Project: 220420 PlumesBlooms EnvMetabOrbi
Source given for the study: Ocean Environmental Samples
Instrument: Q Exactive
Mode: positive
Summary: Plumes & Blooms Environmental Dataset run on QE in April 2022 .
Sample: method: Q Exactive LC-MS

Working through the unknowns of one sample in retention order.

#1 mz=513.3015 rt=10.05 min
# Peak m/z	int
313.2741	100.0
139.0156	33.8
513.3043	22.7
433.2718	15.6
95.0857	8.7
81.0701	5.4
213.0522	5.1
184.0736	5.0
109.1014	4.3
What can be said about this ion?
Low-mass fragments fit 95.0857 C7H11+, 81.0701 C6H9+. Ranked ion formulas (unconfirmed): C29H46NaO4S+, score 0.11. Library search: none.

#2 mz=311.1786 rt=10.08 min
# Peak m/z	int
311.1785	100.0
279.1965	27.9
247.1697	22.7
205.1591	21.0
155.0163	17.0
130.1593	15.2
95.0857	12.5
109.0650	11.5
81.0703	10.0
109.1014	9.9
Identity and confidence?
Likely formula C16H26N2O2S ([M+H]+, ion C16H27N2O2S+). Class: Benzene and substituted derivatives. A better scan would help confirm this. Confidence 0.91.
Structure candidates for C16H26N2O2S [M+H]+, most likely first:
N,N-dibutyl-N'-(4-methylphenyl)sulfonylmethanimidamide, CCCCN(C=NS(=O)(=O)c1ccc(C)cc1)CCCC 0.33
not listed 0.67
Annotated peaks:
81.0703 C6H9+
95.0857 C7H11+
109.0650 C7H9O+
109.1014 C8H13+
130.1593 C8H20N+
155.0163 C7H7O2S+
205.1591 C14H21O+
247.1697 C16H23O2+ (H4N2S lost)
311.1785 C16H27N2O2S+ (precursor)

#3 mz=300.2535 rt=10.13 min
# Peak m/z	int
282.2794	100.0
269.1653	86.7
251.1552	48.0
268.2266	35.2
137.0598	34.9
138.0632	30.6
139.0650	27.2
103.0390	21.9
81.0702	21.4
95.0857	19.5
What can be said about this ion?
Composition C17H34NO3+; not identified further. A better scan would help confirm this. Confidence 0.96.
Annotated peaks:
81.0702 C6H9+
95.0857 C7H11+
103.0390 C4H7O3+
137.0598 C8H9O2+
268.2266 C16H30NO2+ (CH4O lost)

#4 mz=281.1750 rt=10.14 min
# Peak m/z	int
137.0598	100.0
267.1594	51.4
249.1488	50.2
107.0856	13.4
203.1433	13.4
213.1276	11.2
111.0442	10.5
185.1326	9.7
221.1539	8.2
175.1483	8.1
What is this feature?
Likely formula C16H24O4 ([M+H]+, ion C16H25O4+). Confidence 0.86.
Annotated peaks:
107.0856 C8H11+
111.0442 C6H7O2+
137.0598 C8H9O2+
175.1483 C13H19+
185.1326 C14H17+ (C2H8O4 lost)
203.1433 C14H19O+ (C2H6O3 lost)
213.1276 C15H17O+ (CH8O3 lost)
221.1539 C14H21O2+ (C2H4O2 lost)
249.1488 C15H21O3+ (CH4O lost)
267.1594 C15H23O4+ (CH2 lost)

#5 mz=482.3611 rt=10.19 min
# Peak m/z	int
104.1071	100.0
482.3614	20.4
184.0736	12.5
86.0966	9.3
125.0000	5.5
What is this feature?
Likely the lipid LPC O-16:0 (C24H52NO6P, [M+H]+). Confidence 0.84.
Annotated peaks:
86.0966 C5H12N+
104.1071 C5H14NO+
125.0000 C2H6O4P+
184.0736 C5H15NO4P+
482.3614 C24H53NO6P+ (precursor)

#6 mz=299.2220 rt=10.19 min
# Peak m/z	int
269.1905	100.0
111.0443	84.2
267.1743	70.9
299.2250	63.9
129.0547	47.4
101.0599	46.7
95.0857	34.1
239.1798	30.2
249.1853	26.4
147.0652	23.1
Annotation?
Low-mass fragments fit 147.0652 C6H11O4+, 129.0547 C6H9O3+, 111.0443 C6H7O2+, 101.0599 C5H9O2+, 95.0857 C7H11+. No confident formula. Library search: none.

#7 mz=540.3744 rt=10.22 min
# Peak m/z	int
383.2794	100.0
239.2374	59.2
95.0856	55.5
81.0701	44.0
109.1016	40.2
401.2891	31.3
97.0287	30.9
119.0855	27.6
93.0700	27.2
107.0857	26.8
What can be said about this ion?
Likely formula C26H50O10 ([M+NH4]+, ion C26H54NO10+). A better scan would help confirm this. Confidence 0.92.
Annotated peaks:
81.0701 C6H9+
93.0700 C7H9+
95.0856 C7H11+
97.0287 C5H5O2+
107.0857 C8H11+
109.1016 C8H13+
119.0855 C9H11+
239.2374 C16H31O+

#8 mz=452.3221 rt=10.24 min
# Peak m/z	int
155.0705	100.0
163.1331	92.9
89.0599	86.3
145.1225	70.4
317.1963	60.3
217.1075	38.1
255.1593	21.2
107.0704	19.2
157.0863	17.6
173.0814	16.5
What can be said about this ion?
[M+NH4]+ of C22H42O8; best candidate, uncertain: Bis[2-(2-butoxyethoxy)ethyl] hexandioate, CCCCOCCOCCOC(=O)CCCCC(=O)OCCOCCOCCCC. Confidence 0.69.
Structure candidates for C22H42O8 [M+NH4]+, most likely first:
Bis[2-(2-butoxyethoxy)ethyl] hexandioate, CCCCOCCOCCOC(=O)CCCCC(=O)OCCOCCOCCCC 0.69
bis[2-(2-butoxyethoxy)ethyl] 2-propylpropanedioate, CCCCOCCOCCOC(=O)C(CCC)C(=O)OCCOCCOCCCC 0.03
not listed 0.28
Annotated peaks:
89.0599 C4H9O2+
107.0704 C4H11O3+
145.1225 C8H17O2+
155.0705 C8H11O3+
157.0863 C8H13O3+
163.1331 C8H19O3+
173.0814 C8H13O4+
217.1075 C10H17O5+
